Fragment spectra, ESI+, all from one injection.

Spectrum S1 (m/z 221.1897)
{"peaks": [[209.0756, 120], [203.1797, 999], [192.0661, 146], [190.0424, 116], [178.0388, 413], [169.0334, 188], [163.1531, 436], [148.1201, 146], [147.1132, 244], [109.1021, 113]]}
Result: Ion formula C15H25O+; adduct and structure open. Much of the strong signal is not assigned to this ion. It comes off at 4.6 min.

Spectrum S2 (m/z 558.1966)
{"peaks": [[558.1973, 479, "C28H32NO11+ precursor"], [497.4882, 87], [400.8436, 79], [353.1447, 115, "C14H25O10+"], [352.1380, 999, "C17H22NO7+"], [337.1014, 99], [207.0667, 300, "C11H11O4+"], [190.0877, 349, "C11H12NO2+"], [176.0687, 145], [175.0353, 185]]}
Result: Ion formula probably C28H32NO11+. This scan alone may not settle the call. (p = 0.74). It comes off at 3.0 min.

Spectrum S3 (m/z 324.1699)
{"peaks": [[324.1719, 999, "C19H22N3O2+ precursor"], [314.1389, 80], [309.1479, 70], [281.0734, 140], [281.0525, 68], [245.0805, 143], [217.0960, 68, "C12H13N2O2+"], [160.0753, 272, "C10H10NO+"], [135.0658, 123], [134.0597, 851, "C8H8NO+"]]}
Result: Ion formula probably C19H22N3O2+. (p = 0.58). It comes off at 3.6 min.

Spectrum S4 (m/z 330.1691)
{"peaks": [[330.1673, 416, "C19H24NO4+ precursor"], [255.1165, 130], [249.1100, 123, "C14H17O4+ (C5H7N lost)"], [246.1146, 154, "C14H16NO3+ (C5H8O lost)"], [231.0988, 152], [228.1016, 999, "C14H14NO2+"], [227.1012, 202], [186.0538, 128, "C11H8NO2+"], [174.0546, 224, "C10H8NO2+"], [149.0624, 236]]}
Result: Ion formula probably C19H24NO4+. (p = 0.67). It comes off at 4.6 min.

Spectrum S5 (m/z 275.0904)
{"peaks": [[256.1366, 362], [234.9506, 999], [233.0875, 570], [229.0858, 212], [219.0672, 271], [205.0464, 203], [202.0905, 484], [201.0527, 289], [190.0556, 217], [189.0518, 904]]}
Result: Ion formula probably C15H15O5+. This scan alone may not settle the call. Much of the strong signal is not assigned to this ion. It comes off at 3.4 min.

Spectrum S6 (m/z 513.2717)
{"peaks": [[495.1815, 166], [494.1739, 174], [333.2006, 124], [207.0643, 166, "C11H11O4+"], [204.1906, 104], [203.1794, 562, "C15H23+"], [201.1631, 999, "C15H21+"], [159.1184, 166], [145.1022, 387, "C11H13+"], [133.0496, 362, "C5H9O4+"]]}
Result: Ion formula probably C26H41O10+. (p = 0.58). It comes off at 3.1 min.

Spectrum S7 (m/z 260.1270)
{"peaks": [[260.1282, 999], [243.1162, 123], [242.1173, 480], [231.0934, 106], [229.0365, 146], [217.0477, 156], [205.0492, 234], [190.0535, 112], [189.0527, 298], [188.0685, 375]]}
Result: Ion formula probably C15H18NO3+. It comes off at 2.9 min.

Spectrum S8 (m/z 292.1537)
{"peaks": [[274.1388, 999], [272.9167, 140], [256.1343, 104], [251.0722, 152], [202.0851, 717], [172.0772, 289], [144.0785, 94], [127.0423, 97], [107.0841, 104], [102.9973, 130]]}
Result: Ion formula probably C16H22NO4+. Much of the strong signal is not assigned to this ion. It comes off at 3.5 min.

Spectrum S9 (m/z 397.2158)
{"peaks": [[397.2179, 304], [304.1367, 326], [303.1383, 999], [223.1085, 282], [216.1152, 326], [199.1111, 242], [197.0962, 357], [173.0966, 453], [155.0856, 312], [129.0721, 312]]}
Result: Small ions: 155.0856 C12H11+. Ranked ion formulas (unconfirmed): C20H33N2O4S+, score 0.19. It comes off at 4.7 min.

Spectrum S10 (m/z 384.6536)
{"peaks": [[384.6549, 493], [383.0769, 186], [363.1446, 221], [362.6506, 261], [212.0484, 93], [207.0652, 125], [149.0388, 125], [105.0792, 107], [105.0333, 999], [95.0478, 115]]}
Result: Unknown. It comes off at 3.6 min.

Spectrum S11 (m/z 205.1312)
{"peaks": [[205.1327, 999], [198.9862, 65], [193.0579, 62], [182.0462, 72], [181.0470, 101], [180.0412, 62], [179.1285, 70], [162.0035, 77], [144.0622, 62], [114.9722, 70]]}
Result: Ion formula probably C10H18N2NaO+. This scan alone may not settle the call. It comes off at 3.0 min.

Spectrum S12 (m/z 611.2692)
{"peaks": [[370.1220, 47], [369.1173, 199, "C17H21O9+"], [351.1061, 21], [283.0977, 19], [225.0759, 17], [209.0695, 20], [208.0693, 107], [207.0649, 999, "C11H11O4+"], [175.0388, 189, "C10H7O3+"], [147.0432, 43, "C9H7O2+"]]}
Result: Ion formula probably C30H43O13+. (p = 0.61). It comes off at 3.9 min.
Possible structures for C30H42O13 [M+H]+ (probability): COc1cc(C=CC(=O)OCC2OC(OC3CC(C)(C)C4(C=CC(C)O)OC4(C)C3O)C(O)C(O)C2O)cc(OC)c1O (in silico) 0.07; COc1cc(C=CC(=O)OCC2OC(OC3CC(C)C(O)(C=CC(=O)CO)C(C)(C)C3)C(O)C(O)C2O)cc(OC)c1O (in silico) 0.03; something else 0.90

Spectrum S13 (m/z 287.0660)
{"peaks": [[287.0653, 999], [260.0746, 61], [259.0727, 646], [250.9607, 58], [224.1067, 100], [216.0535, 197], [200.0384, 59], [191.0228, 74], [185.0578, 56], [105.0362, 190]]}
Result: Neutral losses: CO to 259.0727. It comes off at 3.0 min.

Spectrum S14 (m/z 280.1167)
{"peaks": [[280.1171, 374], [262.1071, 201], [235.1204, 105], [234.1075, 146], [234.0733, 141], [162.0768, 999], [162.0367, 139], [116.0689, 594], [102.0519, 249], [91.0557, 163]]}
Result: Neutral losses: H2O to 262.1071, C2H6O to 234.0733. It comes off at 2.9 min.

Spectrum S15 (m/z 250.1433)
{"peaks": [[232.1301, 650], [186.0967, 122], [174.0972, 114], [173.0936, 219], [169.0549, 119], [167.0936, 133], [166.0850, 999, "C9H12NO2+ (C5H8O lost)"], [131.0479, 156, "C9H7O+"], [116.0498, 133, "C8H6N+"], [107.0486, 122, "C7H7O+"]]}
Result: Ion formula probably C14H20NO3+. This scan alone may not settle the call. (p = 0.86). It comes off at 4.5 min.

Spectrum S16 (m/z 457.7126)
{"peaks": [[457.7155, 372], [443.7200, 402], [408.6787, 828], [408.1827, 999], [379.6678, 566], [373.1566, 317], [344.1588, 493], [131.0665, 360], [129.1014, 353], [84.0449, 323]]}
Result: Neutral losses: C6H6 to 379.6678. Small ions: 84.0449 C4H6NO+. Often a marker: 84.0449 (glutamate or glutamine fragment); isomers are possible. It comes off at 2.7 min.

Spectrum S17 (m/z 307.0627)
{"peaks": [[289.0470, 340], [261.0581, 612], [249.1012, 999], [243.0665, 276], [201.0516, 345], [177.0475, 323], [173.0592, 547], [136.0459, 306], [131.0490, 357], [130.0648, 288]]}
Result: Ion formula C15H15O5S+; adduct and structure open. This scan alone may not settle the call. Much of the strong signal is not assigned to this ion. It comes off at 2.7 min.

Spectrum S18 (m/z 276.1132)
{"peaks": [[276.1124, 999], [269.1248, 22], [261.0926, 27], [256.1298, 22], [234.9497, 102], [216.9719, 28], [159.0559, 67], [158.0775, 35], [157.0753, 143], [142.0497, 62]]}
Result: Ion formula probably C17H14N3O+. It comes off at 3.8 min.

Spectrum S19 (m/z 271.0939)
{"peaks": [[271.0929, 999, "C14H16NaO4+ precursor"], [260.9198, 46], [248.9904, 48], [241.8798, 41], [215.0270, 106], [213.0404, 41], [197.0128, 39], [171.9235, 39], [105.0316, 509, "C5H6NaO+"], [77.0380, 39, "C6H5+"]]}
Result: Ion formula probably C14H16NaO4+. (p = 0.58). It comes off at 3.7 min.

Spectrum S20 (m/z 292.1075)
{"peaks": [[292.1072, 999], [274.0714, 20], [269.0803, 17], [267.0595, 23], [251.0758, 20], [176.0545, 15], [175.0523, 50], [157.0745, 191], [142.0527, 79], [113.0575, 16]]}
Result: Not annotated. It comes off at 3.0 min.

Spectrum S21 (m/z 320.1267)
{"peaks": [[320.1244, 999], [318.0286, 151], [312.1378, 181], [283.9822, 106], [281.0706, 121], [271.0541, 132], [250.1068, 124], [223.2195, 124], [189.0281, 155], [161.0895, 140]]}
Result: Ion formula probably C18H19NNaO3+. This ion alone may not settle the call. Much of the strong signal is not assigned to this ion. It comes off at 3.5 min.

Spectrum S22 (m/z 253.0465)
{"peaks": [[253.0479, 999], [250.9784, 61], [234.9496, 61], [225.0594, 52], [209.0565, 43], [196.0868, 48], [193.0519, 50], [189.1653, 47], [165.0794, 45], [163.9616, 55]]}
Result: Ion formula C13H10NaO4+; adduct and structure open. This ion alone may not settle the call. It comes off at 3.0 min.

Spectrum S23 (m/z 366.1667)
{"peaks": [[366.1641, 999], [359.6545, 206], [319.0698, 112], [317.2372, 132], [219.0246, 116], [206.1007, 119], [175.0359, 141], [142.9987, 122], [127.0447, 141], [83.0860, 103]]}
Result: Ion formula probably C20H25NNaO4+. This ion alone may not settle the call. It comes off at 3.7 min.

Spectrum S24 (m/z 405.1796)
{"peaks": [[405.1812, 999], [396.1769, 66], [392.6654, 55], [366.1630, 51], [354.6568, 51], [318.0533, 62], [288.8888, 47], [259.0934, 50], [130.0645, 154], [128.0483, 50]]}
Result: Ion formula probably C24H25N2O4+. This scan alone may not settle the call. It comes off at 4.5 min.

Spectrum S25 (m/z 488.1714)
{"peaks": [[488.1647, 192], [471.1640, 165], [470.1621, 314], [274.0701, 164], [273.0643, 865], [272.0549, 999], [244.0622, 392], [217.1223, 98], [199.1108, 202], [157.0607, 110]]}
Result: Neutral losses: H2O to 470.1621. Ranked ion formulas (unconfirmed): C20H30N3O9S+, score 0.08. It comes off at 4.4 min.

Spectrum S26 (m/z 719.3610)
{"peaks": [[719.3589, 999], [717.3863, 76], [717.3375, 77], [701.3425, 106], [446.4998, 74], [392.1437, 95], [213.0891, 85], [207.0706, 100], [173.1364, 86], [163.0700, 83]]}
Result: Ion formula probably C36H56NaO13+. It comes off at 3.5 min.

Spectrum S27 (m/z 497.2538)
{"peaks": [[497.2496, 408, "C29H37O7+ precursor"], [495.2044, 498], [451.2447, 819, "C28H35O5+ (CH2O2 lost)"], [433.2319, 421], [407.2592, 999, "C27H35O3+ (C2H2O4 lost)"], [389.2509, 881], [287.1776, 322, "C22H23+"], [261.1649, 594, "C20H21+"], [221.1325, 551, "C17H17+"], [219.1173, 374, "C17H15+"]]}
Result: Ion formula probably C29H37O7+. (p = 0.88). It comes off at 4.7 min.

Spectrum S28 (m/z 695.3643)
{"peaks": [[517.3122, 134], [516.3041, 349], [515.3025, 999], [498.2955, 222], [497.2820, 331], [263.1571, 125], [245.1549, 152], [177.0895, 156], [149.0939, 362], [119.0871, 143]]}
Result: Neutral losses: C6H12O6 to 515.3025. It comes off at 4.2 min.

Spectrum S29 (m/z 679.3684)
{"peaks": [[499.3087, 334], [481.2903, 999, "C30H41O5+"], [464.2643, 199], [463.2827, 810], [207.0632, 614, "C11H11O4+"], [173.1347, 270], [159.1182, 304], [152.0712, 304], [133.0979, 213], [121.1009, 405, "C9H13+"]]}
Result: Ion formula probably C36H55O12+. (p = 0.83). It comes off at 3.5 min.
Possible structures for C36H54O12 [M+H]+ (probability): Bryoamaride, CC(C)(O)CCC(=O)C(C)(O)C1C(O)CC2(C)C3CC=C4C(C=C(OC5OC(CO)C(O)C(O)C5O)C(=O)C4(C)C)C3(C)C(=O)CC12C 0.14; something else 0.86

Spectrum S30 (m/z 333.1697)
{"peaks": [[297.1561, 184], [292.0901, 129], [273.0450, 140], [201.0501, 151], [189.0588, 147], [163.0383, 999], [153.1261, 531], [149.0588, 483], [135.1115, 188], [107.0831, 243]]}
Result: Ion formula probably C19H25O5+. It comes off at 4.4 min.

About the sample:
Organism: Citrus sinensis
Mass spectrometer: maXis 4G
Preparation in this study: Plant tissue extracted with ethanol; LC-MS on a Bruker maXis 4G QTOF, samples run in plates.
Hlb disease rating: 1.5
Material: Roots
Strain: Parson Brown
Health: Survivor
Genotype: rootstock: Sour Orange
Dataset: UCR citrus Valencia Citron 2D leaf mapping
